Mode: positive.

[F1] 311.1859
(111.0442;4) "C6H7O2+"; (153.0548;9) "C8H9O3+"; (181.0497;5) "C9H9O4+"; (181.1224;3)
(191.1068;5) "C12H15O2+"; (209.1175;100) "C12H17O3+"; (237.1125;80) "C13H17O4+ loss of C4H10O"; (255.1230;14) "C13H19O5+ loss of C4H8"
(293.1756;7) "C17H25O4+ loss of H2O"; (311.1873;5) "precursor"
Annotation: C17H27O5+; most likely C17H26O5 as [M+H]+. No structure assigned. (p = 0.83). Eluted at 9.2 min.

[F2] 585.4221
(83.0858;4); (85.0652;4); (87.0443;15) "C4H7O2+"; (87.0807;13) "C5H11O+"
(89.0599;95) "C4H9O2+"; (101.0599;16) "C5H9O2+"; (101.0963;12) "C6H13O+"; (103.0756;100) "C5H11O2+"
(107.0705;2); (115.1120;29) "C7H15O+"; (117.0912;9) "C6H13O2+"; (129.0912;6) "C7H13O2+"
(131.1069;17) "C7H15O2+"; (133.0862;28); (145.1226;10) "C8H17O2+"; (147.1019;17) "C7H15O3+"
(159.1383;70) "C9H19O2+"; (161.1175;3); (175.1334;3); (177.1127;5) "C8H17O4+"
(191.1281;5) "C9H19O4+"; (203.1643;3)
Annotation: Best ion formula, uncertain: C29H61O11+. (p = 0.53). Eluted at 9.3 min.

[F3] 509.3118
(95.0857;60) "C7H11+"; (109.1013;69) "C8H13+"; (137.0963;47) "C9H13O+"; (145.1014;56) "C11H13+"
(151.1121;45) "C10H15O+"; (159.1171;52) "C12H15+"; (175.1120;51) "C12H15O+"; (187.1485;84) "C14H19+"
(307.1698;44); (309.1846;60); (329.2482;94) "C22H33O2+"; (339.2323;60)
(349.2174;65); (363.2329;65) "C25H31O2+"; (367.2273;62); (371.2597;49) "C24H35O3+"
(381.2437;57) "C25H33O3+"; (399.2542;76) "C25H35O4+"; (409.2386;100) "C26H33O4+"; (423.2538;50) "C27H35O4+ loss of CH10O4"
(427.2483;53) "C26H35O5+ loss of C2H10O3"; (441.2641;84) "C27H37O5+ loss of CH8O3"
Annotation: C28H45O8+; most likely C28H44O8 as [M+H]+. No structure assigned. (p = 0.88). Eluted at 9.3 min.

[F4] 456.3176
(81.0702;2); (85.1014;23) "C6H13+ (piece *CCCCCC)"; (89.0599;26) "C4H9O2+"; (103.0755;3)
(117.0549;100) "C5H9O3+ (piece *CCOCC(=O)OC)"; (117.0913;3); (129.1276;5) "C8H17O+ (piece *CCOCCCCCC)"; (130.0865;3)
(133.0862;7); (161.0812;10) "C7H13O4+ (piece *CCOCCOCC(=O)OC)"; (173.1540;7) "C10H21O2+ (piece *CCOCCOCCCCCC)"; (177.1126;3)
(217.1800;4); (355.1974;3); (456.3214;10) "precursor"
Annotation: Likely CCCCCCOCCOCCOCCOCCOCCOCCOCC(=O)OC (C21H42O9, [M+NH4]+). Class: Carboxylic acids and derivatives. (p = 0.74). Eluted at 9.3 min.
Ranked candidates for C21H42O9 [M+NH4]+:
- CCCCCCOCCOCCOCCOCCOCCOCCOCC(=O)OC (74%)
- not listed (26%)

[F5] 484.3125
(87.0443;8) "C4H7O2+"; (89.0599;4); (117.0548;4); (131.0705;38) "C6H11O3+"
(133.0861;2); (145.0862;100) "C7H13O3+"; (185.1539;10) "C11H21O2+"; (203.1280;3)
(484.3138;3) "precursor"
Annotation: C22H46NO10+; most likely C22H42O10 as [M+NH4]+. No structure assigned. (p = 0.88). Eluted at 9.3 min.
Ranked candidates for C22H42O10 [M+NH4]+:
- C=CCOCCOCCOCCOCCOCCOCCOCCOCCC(=O)OCC (22%)
- CCOC(=O)CCOCCOCCOCCOCCOCCOCCOC1CCCCO1 (11%)
- CCOC(=O)CCOCCOCCOCCOCCOCCOCCC(=O)OC(C)(C)C (7%)
- C=COCCOCCOCCOCCOCCOCCOCCOCCOCCOC=C (5%)
- not listed (55%)

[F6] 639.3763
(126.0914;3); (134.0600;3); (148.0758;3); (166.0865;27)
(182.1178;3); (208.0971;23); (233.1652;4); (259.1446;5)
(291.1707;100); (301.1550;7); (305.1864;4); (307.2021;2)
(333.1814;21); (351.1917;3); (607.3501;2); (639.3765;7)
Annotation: Formula candidates: C35H51N4O7+ (score 0.29, explains 100%). Low-mass fragments fit 166.0865 C9H12NO2+. Eluted at 9.4 min.

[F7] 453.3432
(81.0702;5) "C6H9+"; (83.0858;5) "C6H11+"; (87.0443;5) "C4H7O2+"; (87.0807;15) "C5H11O+"
(89.0599;26) "C4H9O2+"; (95.0857;7) "C7H11+"; (101.0599;15) "C5H9O2+"; (101.0963;13) "C6H13O+"
(103.0756;100) "C5H11O2+"; (107.0858;5) "C8H11+"; (109.1014;4) "C8H13+"; (115.1120;19) "C7H15O+"
(117.0911;8) "C6H13O2+"; (127.0757;8) "C7H11O2+"; (131.1069;8) "C7H15O2+"; (133.1013;4)
(135.1169;4) "C10H15+"; (145.1225;10) "C8H17O2+"; (147.1019;5) "C7H15O3+"; (159.1384;63) "C9H19O2+"
(161.1176;6) "C8H17O3+"; (334.2748;7)
Annotation: Best ion formula, uncertain: C23H49O8+. (p = 0.56). Eluted at 9.4 min.

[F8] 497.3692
(81.0702;9) "C6H9+"; (85.0650;6) "C5H9O+"; (87.0443;13) "C4H7O2+"; (87.0807;14) "C5H11O+"
(89.0599;100) "C4H9O2+"; (95.0858;7) "C7H11+"; (101.0599;17) "C5H9O2+"; (101.0963;8) "C6H13O+"
(103.0756;93) "C5H11O2+"; (107.0858;8) "C8H11+"; (109.1016;6) "C8H13+"; (115.1120;60) "C7H15O+"
(117.0913;19) "C6H13O2+"; (121.1014;6) "C9H13+"; (131.1070;13) "C7H15O2+"; (133.0862;32)
(133.1013;7); (145.1226;7) "C8H17O2+"; (147.1019;24) "C7H15O3+"; (159.1383;57) "C9H19O2+"
(173.1540;35) "C10H21O2+"; (191.1280;8) "C9H19O4+"
Annotation: C25H53O9+; most likely C25H52O9 as [M+H]+. No structure assigned. (p = 0.75). Eluted at 9.5 min.

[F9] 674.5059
(87.0443;2); (97.0650;2); (99.0806;5) "C6H11O+"; (101.0963;5) "C6H13O+"
(115.0756;15) "C6H11O2+"; (117.0912;100) "C6H13O2+"; (131.0706;3); (145.0862;2)
(157.1228;2); (175.1332;40) "C9H19O3+"; (233.1753;12) "C12H25O4+"; (291.2173;3)
Annotation: Likely PPG (11), CC(O)COC(C)COC(C)COC(C)COC(C)COC(C)COC(C)COC(C)COC(C)COC(C)COC(C)CO (C33H68O12, [M+NH4]+). Class: Organooxygen compounds. (p = 0.71). Eluted at 9.5 min.
Ranked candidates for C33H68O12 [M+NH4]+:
- PPG (11), CC(O)COC(C)COC(C)COC(C)COC(C)COC(C)COC(C)COC(C)COC(C)COC(C)COC(C)CO (71%)
- not listed (29%)

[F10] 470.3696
(87.0442;5) "C4H7O2+"; (87.0807;13) "C5H11O+"; (89.0599;43) "C4H9O2+"; (97.1013;5) "C7H13+"
(101.0599;13) "C5H9O2+"; (101.0963;9) "C6H13O+"; (103.0755;100) "C5H11O2+"; (115.1119;69) "C7H15O+"
(117.0548;6) "C5H9O3+"; (117.0911;16) "C6H13O2+"; (131.0705;11) "C6H11O3+"; (131.1069;15) "C7H15O2+"
(145.1226;12) "C8H17O2+"; (147.1018;24) "C7H15O3+"; (159.1383;95) "C9H19O2+"; (161.1175;11) "C8H17O3+"
(173.1539;52) "C10H21O2+"; (189.1488;6) "C10H21O3+"; (203.1641;4) "C11H23O3+"; (205.1438;11) "C10H21O4+"
(217.1803;7) "C12H25O3+"; (453.3431;12) "C23H49O8+ loss of NH3"
Annotation: C23H52NO8+; most likely C23H48O8 as [M+NH4]+. No structure assigned. (p = 0.82). Eluted at 9.5 min.

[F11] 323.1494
(171.0803;11) "C12H11O+"; (189.0548;10) "C11H9O3+"; (189.0910;16) "C12H13O2+"; (195.1016;16) "C11H15O3+"
(197.0809;27) "C10H13O4+"; (199.0754;37); (203.1067;16) "C13H15O2+"; (211.0602;27) "C10H11O5+"
(213.0912;11) "C14H13O2+"; (217.0862;65) "C13H13O3+"; (221.0812;14) "C12H13O4+"; (227.0705;24) "C14H11O3+ loss of C3H12O3"
(231.1018;89) "C14H15O3+ loss of C3H8O3"; (235.0966;15) "C13H15O4+ loss of C4H8O2"; (241.0860;12) "C15H13O3+ loss of C2H10O3"; (245.1174;14) "C15H17O3+ loss of C2H6O3"
(247.0967;10) "C14H15O4+ loss of C3H8O2"; (249.1122;19) "C14H17O4+ loss of C3H6O2"; (259.0967;52) "C15H15O4+ loss of C2H8O2"; (263.1279;43) "C15H19O4+ loss of C2H4O2"
(273.1124;16) "C16H17O4+ loss of CH6O2"; (291.1230;100) "C16H19O5+ loss of CH4O"
Annotation: Tentatively COC(=O)CCC(C)=CCC1=C(C)C(=O)C(OC)=C(OC)C1=O or a related isomer (C17H22O6, [M+H]+). (p = 0.51). Eluted at 9.5 min.
Ranked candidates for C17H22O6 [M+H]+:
- COC(=O)CCC(C)=CCC1=C(C)C(=O)C(OC)=C(OC)C1=O (35%)
- COC(=O)C1CCC(C2=C(C)C(=O)C(OC)=C(OC)C2=O)CC1 (3%)
- not listed (62%)

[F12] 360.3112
(81.0701;4) "C6H9+"; (83.0858;3); (88.0759;54) "C4H10NO+"; (93.0701;3)
(95.0857;5) "C7H11+"; (99.0442;2); (106.0865;100) "C4H12NO2+"; (107.0855;3)
(109.1013;4); (116.0710;2); (119.0858;3); (121.1015;3)
(125.0966;2); (133.1015;2); (243.1386;3); (281.2480;11) "C18H33O2+ loss of C2H9NO2"
(282.1504;2); (293.1747;3); (324.2899;4); (342.2146;2)
(342.3009;42) "C20H40NO3+ loss of H2O"; (360.3096;5) "precursor"
Annotation: Tentatively 16-hydroxy-N,N-bis(2-hydroxyethyl)hexadecanamide, O=C(CCCCCCCCCCCCCCCO)N(CCO)CCO or a related isomer (C20H41NO4, [M+H]+). (p = 0.51). Eluted at 9.5 min.
Ranked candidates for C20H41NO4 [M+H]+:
- 16-hydroxy-N,N-bis(2-hydroxyethyl)hexadecanamide, O=C(CCCCCCCCCCCCCCCO)N(CCO)CCO (51%)
- not listed (49%)

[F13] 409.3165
(81.0701;7) "C6H9+"; (87.0807;14) "C5H11O+"; (93.0700;7) "C7H9+"; (95.0856;9) "C7H11+"
(97.1014;6) "C7H13+"; (101.0599;13) "C5H9O2+"; (101.0963;11) "C6H13O+"; (103.0755;100) "C5H11O2+"
(105.0700;5) "C8H9+"; (107.0857;8) "C8H11+"; (109.1014;10) "C8H13+"; (115.1120;47) "C7H15O+"
(117.0548;7) "C5H9O3+"; (117.0912;22) "C6H13O2+"; (119.0859;6) "C9H11+"; (121.1012;6) "C9H13+"
(133.1012;6); (145.1224;9) "C8H17O2+"; (159.1382;62) "C9H19O2+"; (161.1176;8) "C8H17O3+"
(173.1540;35) "C10H21O2+"; (366.1878;7)
Annotation: Best ion formula, uncertain: C21H45O7+. (p = 0.56). Eluted at 9.5 min.

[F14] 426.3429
(81.0702;7) "C6H9+"; (87.0807;14) "C5H11O+"; (89.0598;12) "C4H9O2+"; (95.0856;10) "C7H11+"
(97.1014;7) "C7H13+"; (99.0442;10) "C5H7O2+"; (101.0598;11) "C5H9O2+"; (101.0963;18) "C6H13O+"
(103.0755;100) "C5H11O2+"; (109.1013;7) "C8H13+"; (115.1119;90) "C7H15O+"; (117.0548;9) "C5H9O3+"
(117.0912;32) "C6H13O2+"; (131.0706;14) "C6H11O3+"; (145.1226;16) "C8H17O2+"; (159.1382;86) "C9H19O2+"
(161.1176;20) "C8H17O3+"; (173.1539;81) "C10H21O2+"; (217.1802;12) "C12H25O3+"; (219.1591;10) "C11H23O4+"
(285.2430;66); (409.3169;19) "C21H45O7+ loss of NH3"
Annotation: C21H48NO7+; most likely C21H44O7 as [M+NH4]+. No structure assigned. (p = 0.79). Eluted at 9.6 min.

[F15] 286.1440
(114.0915;100) "C6H12NO+"; (129.0911;11) "C7H13O2+"; (141.1275;2); (146.1177;53)
(201.0548;7) "C12H9O3+ loss of C5H11N"; (286.1447;5) "precursor"
Annotation: Tentatively Piperine, O=C(C=CC=Cc1ccc2c(c1)OCO2)N1CCCCC1 or a related isomer (C17H19NO3, [M+H]+). (p = 0.60). Eluted at 9.6 min.
Ranked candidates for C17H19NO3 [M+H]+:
- Piperine, O=C(C=CC=Cc1ccc2c(c1)OCO2)N1CCCCC1 (40%)
- not listed (60%)

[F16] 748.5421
(83.0858;7) "C6H11+"; (87.0443;14) "C4H7O2+"; (87.0806;11) "C5H11O+"; (89.0599;100) "C4H9O2+"
(101.0599;10) "C5H9O2+"; (101.0963;22) "C6H13O+"; (103.0755;49) "C5H11O2+"; (115.1119;18) "C7H15O+"
(117.0912;9) "C6H13O2+"; (129.0912;5) "C7H13O2+"; (131.1069;15) "C7H15O2+"; (133.0861;31)
(145.1226;24) "C8H17O2+"; (147.1018;12) "C7H15O3+"; (159.1026;3); (159.1383;50) "C9H19O2+"
(175.1333;5) "C9H19O3+"; (177.1125;7) "C8H17O4+"; (189.1488;7) "C10H21O3+"; (191.1279;6) "C9H19O4+"
(203.1646;11) "C11H23O3+"; (272.2588;4)
Annotation: C36H78NO14+; most likely C36H74O14 as [M+NH4]+. No structure assigned. (p = 0.81). Eluted at 9.6 min.

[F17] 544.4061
(87.0443;7) "C4H7O2+"; (89.0599;100) "C4H9O2+"; (107.0704;3); (113.1326;4)
(117.0911;4); (131.0705;3); (133.0861;58); (177.1125;18) "C8H17O4+"
(221.1386;3); (245.2116;3); (283.1752;2); (415.2548;6) "C18H39O10+"
(527.3790;5) "C26H55O10+ loss of NH3"
Annotation: [M+NH4]+ of C26H54O10; best candidate, uncertain: CCCCCCCCOCCOCCOCCOCCOCCOCCOCCOCCOCCO. (p = 0.66). Eluted at 9.6 min.
Ranked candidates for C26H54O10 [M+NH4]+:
- CCCCCCCCOCCOCCOCCOCCOCCOCCOCCOCCOCCO (66%)
- CCCCC(CC)COCCOCCOCCOCCOCCOCCOCCOCCOCCO (4%)
- not listed (30%)

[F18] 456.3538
(87.0443;4); (89.0599;100) "C4H9O2+"; (107.0705;3); (113.1326;3)
(117.0913;3); (130.0864;3); (133.0862;58); (157.1590;2)
(177.1125;16) "C8H17O4+"; (201.1851;4); (221.1383;3); (239.1491;3)
(245.2114;4); (283.1754;4); (327.2019;15) "C14H31O8+"; (439.3276;10) "C22H47O8+ loss of NH3"
Annotation: [M+NH4]+ of C22H46O8; best candidate, uncertain: CCCCCCCCOCCOCCOCCOCCOCCOCCOCCO. Class: Organooxygen compounds. (p = 0.50). Eluted at 9.6 min.
Ranked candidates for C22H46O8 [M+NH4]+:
- CCCCCCCCOCCOCCOCCOCCOCCOCCOCCO (50%)
- CCCCC(CC)COCCOCCOCCOCCOCCOCCOCCO (7%)
- not listed (43%)

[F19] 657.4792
(81.0701;3); (87.0443;3); (89.0600;3); (97.0650;5) "C6H9O+"
(99.0806;9) "C6H11O+"; (101.0963;6) "C6H13O+"; (115.0756;29) "C6H11O2+"; (117.0549;5) "C5H9O3+"
(117.0912;100) "C6H13O2+"; (131.0705;2); (133.0861;2); (145.0861;2)
(157.1226;4) "C9H17O2+"; (159.1381;2); (175.1332;33) "C9H19O3+"; (233.1751;9) "C12H25O4+"
Annotation: Likely PPG (11), CC(O)COC(C)COC(C)COC(C)COC(C)COC(C)COC(C)COC(C)COC(C)COC(C)COC(C)CO (C33H68O12, [M+H]+). (p = 0.89). Eluted at 9.6 min.
Ranked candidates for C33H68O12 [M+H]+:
- PPG (11), CC(O)COC(C)COC(C)COC(C)COC(C)COC(C)COC(C)COC(C)COC(C)COC(C)COC(C)CO (89%)
- not listed (11%)

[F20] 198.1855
(79.0544;1); (81.0701;2) "C6H9+"; (83.0493;1); (83.0858;3) "C6H11+"
(88.0758;1) "C4H10NO+"; (93.0700;2) "C7H9+"; (95.0857;3) "C7H11+"; (97.0650;3) "C6H9O+"
(100.0758;5) "C5H10NO+ loss of C7H14"; (107.0857;3) "C8H11+ loss of C4H13NO"; (109.1013;2) "C8H13+ loss of C4H11NO"; (111.0806;1) "C7H11O+ loss of C5H13N"
(111.1170;5) "C8H15+ loss of C4H9NO"; (114.0915;28) "C6H12NO+ loss of C6H12"; (124.1205;1); (128.1071;20) "C7H14NO+ loss of C5H10"
(135.1170;6) "C10H15+ loss of C2H9NO"; (142.1229;14) "C8H16NO+ loss of C4H8"; (153.1276;2) "C10H17O+ loss of C2H7N"; (156.1386;3) "C9H18NO+ loss of C3H6"
(156.1750;1) "C10H22N+ loss of C2H2O"; (198.1855;100) "precursor"
Annotation: Tentatively the lipid FA 10:1 amide of dimethylamine (C12H23NO, [M+H]+). (p = 0.55). Eluted at 9.6 min.

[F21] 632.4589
(87.0443;10) "C4H7O2+"; (89.0599;100) "C4H9O2+"; (113.1325;3); (117.0548;5) "C5H9O3+"
(117.0912;9) "C6H13O2+"; (130.0863;2); (131.0706;16) "C6H11O3+"; (132.0739;5)
(133.0861;49); (145.0862;6) "C7H13O3+"; (157.1590;4) "C10H21O+"; (177.1127;15) "C8H17O4+"
(201.1852;7) "C12H25O2+"; (221.1388;2); (245.2116;6) "C14H29O3+"; (615.4338;3)
Annotation: [M+NH4]+ of C30H62O12; best candidate, uncertain: CCCCCCCCOCCOCCOCCOCCOCCOCCOCCOCCOCCOCCOCCO. (p = 0.59). Eluted at 9.6 min.
Ranked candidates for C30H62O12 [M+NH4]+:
- CCCCCCCCOCCOCCOCCOCCOCCOCCOCCOCCOCCOCCOCCO (59%)
- not listed (41%)

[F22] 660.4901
(83.0858;9) "C6H11+"; (85.0651;3); (87.0443;13) "C4H7O2+"; (87.0807;13) "C5H11O+"
(89.0599;100) "C4H9O2+"; (101.0599;14) "C5H9O2+"; (101.0963;30) "C6H13O+"; (103.0755;63) "C5H11O2+"
(115.1119;21) "C7H15O+"; (117.0911;8) "C6H13O2+"; (129.0911;5) "C7H13O2+"; (131.1069;22) "C7H15O2+"
(133.0861;18); (145.1226;34) "C8H17O2+"; (147.1018;16) "C7H15O3+"; (159.1383;65) "C9H19O2+"
(161.1174;6) "C8H17O3+"; (175.1331;6) "C9H19O3+"; (189.1488;11) "C10H21O3+"; (191.1281;5) "C9H19O4+"
(203.1646;20) "C11H23O3+"; (205.1439;3)
Annotation: Tentatively CCCCCCCCOCCCCOCCOCCOCCOCCOCCOCCOCCOCCOCCOCCO or a related isomer (C32H66O12, [M+NH4]+). (p = 0.51). Eluted at 9.6 min.

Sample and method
Source given for the study: environmental samples
Acquired on: Q Exactive
Material: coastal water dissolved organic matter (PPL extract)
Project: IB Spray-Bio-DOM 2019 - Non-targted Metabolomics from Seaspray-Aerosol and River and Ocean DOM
